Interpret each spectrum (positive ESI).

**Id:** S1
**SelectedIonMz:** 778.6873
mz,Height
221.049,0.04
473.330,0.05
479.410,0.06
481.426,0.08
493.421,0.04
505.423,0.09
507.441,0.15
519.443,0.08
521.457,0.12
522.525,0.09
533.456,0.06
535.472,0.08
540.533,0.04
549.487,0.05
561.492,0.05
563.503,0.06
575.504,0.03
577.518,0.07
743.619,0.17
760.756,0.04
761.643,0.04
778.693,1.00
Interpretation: Composition C48H92NO6+; not identified further. Class: Glycerolipids. Estimated probability 1.00. Observed at 9.8 min.
Peak formulas, by exact mass: 479.410 C30H55O4+ | 481.426 C30H57O4+ | 505.423 C32H57O4+ | 507.441 C32H59O4+ | 519.443 C33H59O4+ | 521.457 C33H61O4+ | 522.525 C34H68NO2+ | 533.456 C34H61O4+ | 535.472 C34H63O4+ | 540.533 C34H70NO3+ | 549.487 C35H65O4+ | 561.492 C36H65O4+ | 563.503 C36H67O4+ | 575.504 C37H67O4+ | 577.518 C37H69O4+ | 778.693 precursor

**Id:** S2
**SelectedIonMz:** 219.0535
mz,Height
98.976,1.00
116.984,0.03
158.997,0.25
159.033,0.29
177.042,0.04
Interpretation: Reads as metal adduct ion. Estimated probability 0.60. Observed at 9.6 min.

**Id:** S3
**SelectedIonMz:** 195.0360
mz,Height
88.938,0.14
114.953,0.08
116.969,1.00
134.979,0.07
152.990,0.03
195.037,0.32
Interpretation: Reads as inorganic or metal-containing ion. Estimated probability 0.80. Observed at 9.3 min.

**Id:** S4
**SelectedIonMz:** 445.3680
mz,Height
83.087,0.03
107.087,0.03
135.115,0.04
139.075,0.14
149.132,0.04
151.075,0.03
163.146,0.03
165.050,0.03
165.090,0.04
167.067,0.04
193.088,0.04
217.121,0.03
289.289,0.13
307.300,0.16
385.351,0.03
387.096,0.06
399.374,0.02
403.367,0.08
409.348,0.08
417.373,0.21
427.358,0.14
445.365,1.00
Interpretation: Neutral losses: H2O to 427.358, CO to 417.373, 2 H2O to 409.348. Formula candidates: C29H49O3+ (53% of fragment height). Under C29H49O3+: main product ions: 427.358 C29H47O2+, 417.373 C28H49O2+, 409.348 C29H45O+, 307.300 C21H39O+, 289.289 C21H37+, 151.075 C9H11O2+, 149.132 C11H17+, 139.075 C8H11O2+. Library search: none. Observed at 9.6 min.

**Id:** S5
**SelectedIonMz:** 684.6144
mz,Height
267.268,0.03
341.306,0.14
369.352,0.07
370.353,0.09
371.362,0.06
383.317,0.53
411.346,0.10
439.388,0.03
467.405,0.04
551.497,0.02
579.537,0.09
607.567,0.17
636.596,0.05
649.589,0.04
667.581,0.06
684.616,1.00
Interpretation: Tentative composition C41H82NO6+. Observed at 9.3 min.
Peak formulas, by exact mass: 267.268 C18H35O+ | 341.306 C21H41O3+ | 369.352 C27H45+ | 383.317 C23H43O4+ | 411.346 C25H47O4+ | 579.537 C37H71O4+ | 607.567 C39H75O4+ loss of C2H7NO2 | 636.596 C40H78NO4+ loss of CH4O2 | 684.616 precursor

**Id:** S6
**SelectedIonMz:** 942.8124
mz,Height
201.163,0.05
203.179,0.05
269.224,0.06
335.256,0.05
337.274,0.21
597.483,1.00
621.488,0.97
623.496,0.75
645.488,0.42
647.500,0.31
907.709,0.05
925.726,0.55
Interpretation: Tentative composition C57H109NNaO7+. This ion alone may not settle the call. Observed at 9.8 min.

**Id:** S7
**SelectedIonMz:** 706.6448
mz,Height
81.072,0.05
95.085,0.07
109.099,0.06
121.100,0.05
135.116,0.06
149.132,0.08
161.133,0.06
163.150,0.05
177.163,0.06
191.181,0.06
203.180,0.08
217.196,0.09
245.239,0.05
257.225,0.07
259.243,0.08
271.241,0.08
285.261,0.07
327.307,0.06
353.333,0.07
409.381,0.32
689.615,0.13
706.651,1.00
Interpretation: Tentative composition C48H84NO2+. A better scan would help confirm this. Estimated probability 0.81. Observed at 10.0 min.
Peak formulas, by exact mass: 95.085 C7H11+ | 135.116 C10H15+ | 149.132 C11H17+ | 161.133 C12H17+ | 177.163 C13H21+ | 191.181 C14H23+ | 203.180 C15H23+ | 217.196 C16H25+ | 257.225 C19H29+ | 259.243 C19H31+ | 271.241 C20H31+ | 327.307 C24H39+ | 409.381 C30H49+ | 706.651 precursor

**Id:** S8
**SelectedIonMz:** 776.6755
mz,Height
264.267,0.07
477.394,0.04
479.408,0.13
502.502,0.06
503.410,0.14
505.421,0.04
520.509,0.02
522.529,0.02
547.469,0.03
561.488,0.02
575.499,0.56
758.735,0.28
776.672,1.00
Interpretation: Composition C48H90NO6+; not identified further. Observed at 9.6 min.

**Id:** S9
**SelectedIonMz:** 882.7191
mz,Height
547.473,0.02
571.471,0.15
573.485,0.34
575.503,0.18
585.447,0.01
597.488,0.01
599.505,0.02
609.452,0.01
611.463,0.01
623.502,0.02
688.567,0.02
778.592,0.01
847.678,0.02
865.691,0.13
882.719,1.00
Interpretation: Likely formula C55H92O7 ([M+NH4]+, ion C55H96NO7+). Class: Glycerolipids. Estimated probability 0.74. Observed at 9.4 min.
Peak formulas, by exact mass: 547.473 C35H63O4+ | 571.471 C37H63O4+ | 573.485 C37H65O4+ | 575.503 C37H67O4+ | 599.505 C39H67O4+ | 623.502 C41H67O4+ | 847.678 C55H91O6+ loss of H2O + NH3 | 865.691 C55H93O7+ loss of NH3 | 882.719 precursor

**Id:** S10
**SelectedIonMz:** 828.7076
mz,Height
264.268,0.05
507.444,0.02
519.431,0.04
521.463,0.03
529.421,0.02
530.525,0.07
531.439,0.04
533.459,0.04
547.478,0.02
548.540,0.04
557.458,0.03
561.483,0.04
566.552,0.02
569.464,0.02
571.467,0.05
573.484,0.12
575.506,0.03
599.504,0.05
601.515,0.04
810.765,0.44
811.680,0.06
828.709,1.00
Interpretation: Tentative composition C52H94NO6+. Observed at 9.8 min.

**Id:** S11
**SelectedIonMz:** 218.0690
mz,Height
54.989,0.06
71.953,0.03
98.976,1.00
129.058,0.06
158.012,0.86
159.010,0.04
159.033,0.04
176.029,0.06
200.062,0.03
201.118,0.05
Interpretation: Likely calcium adduct ion: CaC7H16NO4+. Estimated probability 0.62. Observed at 9.6 min.

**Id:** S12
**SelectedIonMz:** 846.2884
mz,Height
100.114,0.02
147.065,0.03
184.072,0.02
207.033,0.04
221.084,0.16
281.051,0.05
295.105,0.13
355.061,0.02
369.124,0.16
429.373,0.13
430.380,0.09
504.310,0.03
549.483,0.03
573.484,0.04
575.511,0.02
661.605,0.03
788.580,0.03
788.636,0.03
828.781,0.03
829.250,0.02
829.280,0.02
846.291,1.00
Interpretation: Reads as siloxane background ion. A better scan would help confirm this. Estimated probability 0.93. Observed at 9.5 min.

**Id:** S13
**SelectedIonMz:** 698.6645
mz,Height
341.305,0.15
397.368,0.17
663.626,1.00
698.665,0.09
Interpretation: Tentative composition C43H88NO5+. Observed at 9.6 min.
Peak formulas, by exact mass: 341.305 C21H41O3+ | 397.368 C25H49O3+ | 663.626 C43H83O4+ loss of H2O + NH3 | 698.665 precursor

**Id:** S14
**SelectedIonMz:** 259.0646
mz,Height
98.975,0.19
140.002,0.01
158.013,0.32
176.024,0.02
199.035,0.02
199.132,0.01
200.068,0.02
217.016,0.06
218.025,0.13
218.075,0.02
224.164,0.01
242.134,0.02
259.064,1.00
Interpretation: Likely iron adduct ion: FeC13H17NO+. Estimated probability 0.67. Observed at 9.4 min.

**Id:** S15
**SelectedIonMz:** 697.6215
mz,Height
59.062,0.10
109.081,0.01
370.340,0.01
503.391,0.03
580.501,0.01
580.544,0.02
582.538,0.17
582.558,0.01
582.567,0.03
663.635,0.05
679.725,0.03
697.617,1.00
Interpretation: Reads as inorganic or metal-containing ion. A better scan would help confirm this. Estimated probability 0.78. Observed at 9.6 min.

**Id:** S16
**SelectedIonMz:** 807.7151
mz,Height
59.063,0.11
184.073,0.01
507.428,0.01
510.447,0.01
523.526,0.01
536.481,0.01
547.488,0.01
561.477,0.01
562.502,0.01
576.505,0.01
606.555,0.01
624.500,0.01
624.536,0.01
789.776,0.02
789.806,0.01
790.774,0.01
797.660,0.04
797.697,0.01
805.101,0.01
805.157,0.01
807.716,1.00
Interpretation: Tentative composition C49H95N2O6+. This ion alone may not settle the call. Observed at 9.9 min.

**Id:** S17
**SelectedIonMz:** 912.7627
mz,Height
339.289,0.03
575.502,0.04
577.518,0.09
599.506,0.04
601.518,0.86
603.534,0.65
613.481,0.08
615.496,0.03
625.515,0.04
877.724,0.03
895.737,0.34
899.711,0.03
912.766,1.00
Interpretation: Tentative composition C57H102NO7+. Observed at 9.9 min.
Peak formulas, by exact mass: 575.502 C37H67O4+ | 577.518 C37H69O4+ | 599.506 C39H67O4+ | 601.518 C39H69O4+ | 603.534 C39H71O4+ | 613.481 C39H65O5+ | 895.737 C57H99O7+ loss of NH3 | 912.766 precursor

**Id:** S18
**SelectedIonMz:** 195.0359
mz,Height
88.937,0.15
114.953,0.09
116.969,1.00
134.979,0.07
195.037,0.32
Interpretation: Reads as inorganic or metal-containing ion. Estimated probability 0.80. Observed at 9.6 min.

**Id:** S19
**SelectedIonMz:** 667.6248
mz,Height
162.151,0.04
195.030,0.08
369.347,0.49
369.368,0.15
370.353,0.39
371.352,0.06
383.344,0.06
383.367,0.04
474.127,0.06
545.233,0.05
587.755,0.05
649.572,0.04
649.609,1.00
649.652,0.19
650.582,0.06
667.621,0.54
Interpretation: Tentative composition C42H83O5+. A better scan would help confirm this. Observed at 9.5 min.

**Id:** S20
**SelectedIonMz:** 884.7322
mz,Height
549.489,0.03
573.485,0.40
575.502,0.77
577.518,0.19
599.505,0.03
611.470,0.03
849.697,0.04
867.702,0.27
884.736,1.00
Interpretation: Tentative composition C55H98NO7+. Observed at 9.7 min.
Peak formulas, by exact mass: 549.489 C35H65O4+ | 573.485 C37H65O4+ | 575.502 C37H67O4+ | 577.518 C37H69O4+ | 849.697 C55H93O6+ loss of H2O + NH3 | 884.736 precursor

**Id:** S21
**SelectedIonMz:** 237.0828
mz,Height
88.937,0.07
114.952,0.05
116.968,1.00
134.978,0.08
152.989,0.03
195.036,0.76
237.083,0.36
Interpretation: Likely calcium adduct ion: CaC8H21O3S+. Estimated probability 0.93. Observed at 9.6 min.

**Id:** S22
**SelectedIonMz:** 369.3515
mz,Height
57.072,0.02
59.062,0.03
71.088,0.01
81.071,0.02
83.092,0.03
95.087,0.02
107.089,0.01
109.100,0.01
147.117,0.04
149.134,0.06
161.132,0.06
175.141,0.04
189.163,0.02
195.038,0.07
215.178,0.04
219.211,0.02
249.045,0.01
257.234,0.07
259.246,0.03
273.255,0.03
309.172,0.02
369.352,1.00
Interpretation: Tentative composition C27H45+. Observed at 9.8 min.

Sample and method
Sample origin: Homo sapiens
Sample: clinical group: bipolar disorder (type I); method: positive mode QTOF; material: fasted plasma
Data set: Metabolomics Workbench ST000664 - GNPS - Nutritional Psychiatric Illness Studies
